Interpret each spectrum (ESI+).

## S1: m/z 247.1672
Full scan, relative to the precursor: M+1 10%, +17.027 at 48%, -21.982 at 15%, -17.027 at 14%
59.231, 65
63.900, 63
67.530, 55
82.649, 60
99.291, 61
115.289, 62
124.087, 999 <C6H10N3+>
132.347, 65
Best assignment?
[2M+H]+ of C6H9N3; best candidate, uncertain: 3,3'-Iminobispropanenitrile, N#CCCNCCC#N. This ion alone may not settle the call. RT 5.6 min. Collision energy 30.

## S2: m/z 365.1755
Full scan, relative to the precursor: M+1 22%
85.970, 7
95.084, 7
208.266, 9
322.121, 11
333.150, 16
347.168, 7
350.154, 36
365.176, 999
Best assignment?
Ion formula probably C23H25O4+. This scan alone may not settle the call. RT 6.5 min. Collision energy 30.

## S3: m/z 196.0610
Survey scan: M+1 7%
89.059, 34
92.967, 28
110.977, 25
126.972, 31
128.086, 21
150.019, 138 <C7H4NO3+ (loss of C2H6O)>
153.078, 136
168.030, 999 <C7H6NO4+ (loss of C2H4)>
169.033, 47
Annotation?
Ion C9H10NO4+, likely [M+H]+ of C9H9NO4; structure open. RT 4.7 min. Collision energy 30.
Possible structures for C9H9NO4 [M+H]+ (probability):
ethyl 3-nitrobenzoate, CCOC(=O)c1cccc([N+](=O)[O-])c1: 8%
ethyl 4-nitrobenzoate, CCOC(=O)c1ccc([N+](=O)[O-])cc1: 5%
other: 87%

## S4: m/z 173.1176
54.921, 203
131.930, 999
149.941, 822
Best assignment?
Ion formula probably C9H17O3+. Some main peaks are unassigned, so the spectrum may be mixed. The spectrum may be mixed. RT 5.0 min. Collision energy 30.

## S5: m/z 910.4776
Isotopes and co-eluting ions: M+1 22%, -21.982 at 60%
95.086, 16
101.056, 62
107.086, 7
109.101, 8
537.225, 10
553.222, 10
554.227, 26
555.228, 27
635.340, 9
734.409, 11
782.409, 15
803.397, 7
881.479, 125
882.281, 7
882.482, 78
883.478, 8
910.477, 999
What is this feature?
Precursor loses CO to 882.482. Small ions: 109.101 C8H13+, 107.086 C8H11+, 95.086 C7H11+. RT 6.4 min. Collision energy 30.

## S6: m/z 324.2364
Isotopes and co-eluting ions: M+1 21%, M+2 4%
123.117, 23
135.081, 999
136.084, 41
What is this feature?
Ranked ion formulas (unconfirmed): C19H34NOS+ (score 0.89, explains 79%). The first would be C19H33NOS as [M+H]+. Small ions: 135.081 C9H11O+. RT 5.4 min. Collision energy 30.

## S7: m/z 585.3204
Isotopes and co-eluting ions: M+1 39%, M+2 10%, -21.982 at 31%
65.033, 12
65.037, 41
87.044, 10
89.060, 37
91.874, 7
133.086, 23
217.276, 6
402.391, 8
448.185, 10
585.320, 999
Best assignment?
Small ions: 133.086 C6H13O3+, 89.060 C4H9O2+, 87.044 C4H7O2+. RT 6.8 min. Collision energy 30.

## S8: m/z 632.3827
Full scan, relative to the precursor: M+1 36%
70.047, 48
141.042, 57
148.112, 999 <C10H14N+>
176.972, 74
277.836, 50
315.280, 55 <C21H35N2+>
379.019, 49
Best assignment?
Ion formula probably C36H50N5O5+. RT 4.6 min. Collision energy 30.
Possible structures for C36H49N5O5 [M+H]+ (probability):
CCC(C)C1NC(=O)C2C(CCN2C(=O)C(NC(=O)C(Cc2ccccc2)N(C)C)C(C)CC)Oc2ccc(cc2)C=CNC1=O: 20%
CC(C)CC1NC(=O)C(NC(=O)C2CCCN2C(=O)C(Cc2ccccc2)N(C)C)C(C(C)C)Oc2ccc(cc2)C=CNC1=O: 3%
other: 77%

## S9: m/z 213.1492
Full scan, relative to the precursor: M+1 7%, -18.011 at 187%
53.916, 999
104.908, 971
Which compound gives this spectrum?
Ion formula probably C12H21O3+. This ion alone may not settle the call. RT 5.0 min. Collision energy 30.

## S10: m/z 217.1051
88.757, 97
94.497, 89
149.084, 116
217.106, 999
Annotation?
Ion formula probably C8H15ClN5+. What was isolated is the M+1 isotope of that ion. The spectrum may be mixed. RT 5.6 min. Collision energy 30.

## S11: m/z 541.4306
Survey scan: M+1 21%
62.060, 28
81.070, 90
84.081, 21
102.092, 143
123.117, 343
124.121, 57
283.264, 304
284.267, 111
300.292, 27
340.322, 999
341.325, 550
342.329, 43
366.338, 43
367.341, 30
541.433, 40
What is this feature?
Ion C31H58NO6+, likely [M+H]+ of C31H57NO6; structure open. Class: Fatty Acyls. What was isolated is the M+1 isotope of that ion. RT 6.3 min. Collision energy 30.

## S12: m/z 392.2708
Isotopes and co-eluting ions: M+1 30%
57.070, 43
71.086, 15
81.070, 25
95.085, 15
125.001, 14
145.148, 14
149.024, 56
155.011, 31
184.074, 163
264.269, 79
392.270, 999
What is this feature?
Small ions: 95.085 C7H11+, 81.070 C6H9+, 71.086 C5H11+, 57.070 C4H9+. RT 6.1 min. Collision energy 30.

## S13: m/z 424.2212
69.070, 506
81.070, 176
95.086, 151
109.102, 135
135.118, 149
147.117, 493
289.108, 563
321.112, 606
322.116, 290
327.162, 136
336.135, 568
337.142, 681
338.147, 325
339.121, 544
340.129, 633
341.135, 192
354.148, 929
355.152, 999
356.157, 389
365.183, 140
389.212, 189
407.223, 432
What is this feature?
Composition C26H31O5+; not identified further. What was isolated is the M+1 isotope of that ion. RT 6.6 min. Collision energy 30.

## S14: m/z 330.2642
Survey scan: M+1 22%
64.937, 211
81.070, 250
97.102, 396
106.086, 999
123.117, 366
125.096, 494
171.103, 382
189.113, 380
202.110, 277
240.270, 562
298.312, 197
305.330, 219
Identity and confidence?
Small ions: 171.103 C9H15O3+, 125.096 C8H13O+, 123.117 C9H15+, 106.086 C4H12NO2+, 97.102 C7H13+, 81.070 C6H9+. RT 5.7 min. Collision energy 30.

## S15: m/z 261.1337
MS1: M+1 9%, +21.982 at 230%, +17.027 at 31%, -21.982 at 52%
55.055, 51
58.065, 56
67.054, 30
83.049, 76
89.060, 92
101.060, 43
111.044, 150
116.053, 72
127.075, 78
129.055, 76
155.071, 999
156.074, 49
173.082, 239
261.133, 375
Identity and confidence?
Likely magnesium adduct ion: MgC12H19N3O2+. RT 4.5 min. Collision energy 30.

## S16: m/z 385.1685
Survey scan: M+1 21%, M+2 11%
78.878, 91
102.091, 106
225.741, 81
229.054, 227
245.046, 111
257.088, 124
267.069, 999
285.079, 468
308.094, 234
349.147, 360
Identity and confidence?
Ranked ion formulas (unconfirmed): C21H26N2O3P+ (score 0.23, explains 64%). Precursor loses 2 H2O to 349.147. Small ions: 102.091 C5H12NO+. RT 5.0 min. Collision energy 30.

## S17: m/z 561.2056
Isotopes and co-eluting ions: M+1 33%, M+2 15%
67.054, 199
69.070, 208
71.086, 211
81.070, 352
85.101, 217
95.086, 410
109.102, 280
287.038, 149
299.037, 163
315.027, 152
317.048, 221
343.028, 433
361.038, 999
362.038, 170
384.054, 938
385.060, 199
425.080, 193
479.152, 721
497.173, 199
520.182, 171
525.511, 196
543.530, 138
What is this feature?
Small ions: 109.102 C8H13+, 95.086 C7H11+, 85.101 C6H13+, 81.070 C6H9+, 71.086 C5H11+, 69.070 C5H9+, 67.054 C5H7+. RT 6.5 min. Collision energy 30.

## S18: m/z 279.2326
57.070, 193 <C4H9+>
67.055, 332 <C5H7+>
69.070, 98 <C5H9+>
79.911, 78
81.070, 409 <C6H9+>
93.071, 83 <C7H9+>
95.086, 351 <C7H11+>
107.086, 110 <C8H11+>
109.101, 182 <C8H13+>
119.032, 75
149.024, 999
199.199, 72
201.047, 90
219.057, 156
232.858, 86
Best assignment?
Composition C18H31O2+; not identified further. Class: Fatty Acyls. May be an in-source fragment. The spectrum may be mixed. RT 6.4 min. Collision energy 30.

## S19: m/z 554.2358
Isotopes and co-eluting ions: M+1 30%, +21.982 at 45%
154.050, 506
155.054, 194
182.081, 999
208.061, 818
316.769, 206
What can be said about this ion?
Ranked ion formulas (unconfirmed): C32H35F3NO2S+ (score 0.24, explains 87%). Small ions: 154.050 C7H8NO3+. RT 5.5 min. Collision energy 30.

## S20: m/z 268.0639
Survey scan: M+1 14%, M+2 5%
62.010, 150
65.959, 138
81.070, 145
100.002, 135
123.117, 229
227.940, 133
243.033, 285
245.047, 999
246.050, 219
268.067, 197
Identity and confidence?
Small ions: 81.070 C6H9+. RT 5.0 min. Collision energy 30.

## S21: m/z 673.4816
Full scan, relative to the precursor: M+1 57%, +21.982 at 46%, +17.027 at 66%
81.070, 550 <C6H9+>
83.086, 588 <C6H11+>
89.060, 534
95.086, 999 <C7H11+>
109.102, 333 <C8H13+>
123.117, 365 <C9H15+>
135.117, 309 <C10H15+>
155.012, 538 <C3H8O5P+>
182.111, 326
201.137, 302
262.223, 561
262.256, 321
263.236, 348
279.022, 355
305.153, 302 <C14H26O5P+>
414.356, 344
528.887, 309
551.166, 297
575.501, 885
Best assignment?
Ion C37H70O8P+, likely [M+H]+ of C37H69O8P; structure open. RT 5.9 min. Collision energy 30.

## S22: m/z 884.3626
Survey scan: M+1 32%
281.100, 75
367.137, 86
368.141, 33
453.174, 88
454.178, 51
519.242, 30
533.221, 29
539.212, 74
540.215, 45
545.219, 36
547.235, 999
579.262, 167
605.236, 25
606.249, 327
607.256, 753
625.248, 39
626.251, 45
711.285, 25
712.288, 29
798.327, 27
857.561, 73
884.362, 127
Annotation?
Ion formula probably C40H60NaO20+. What was isolated is the M+1 isotope of that ion. RT 6.6 min. Collision energy 30.

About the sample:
Mass spectrometer: Thermo Orbitrap Exploris 120
Sample metadata: group: thermophile; material: sterilized milk culture; method: positive ion mode; treatment: thermophilic isolate inoculated, 55 C for 48 hours; strain: isolate GR1; chromatography: Reversed phase; ACQUITY UPLC HSS T3 (150 x 2.1mm,1.8um)
Project: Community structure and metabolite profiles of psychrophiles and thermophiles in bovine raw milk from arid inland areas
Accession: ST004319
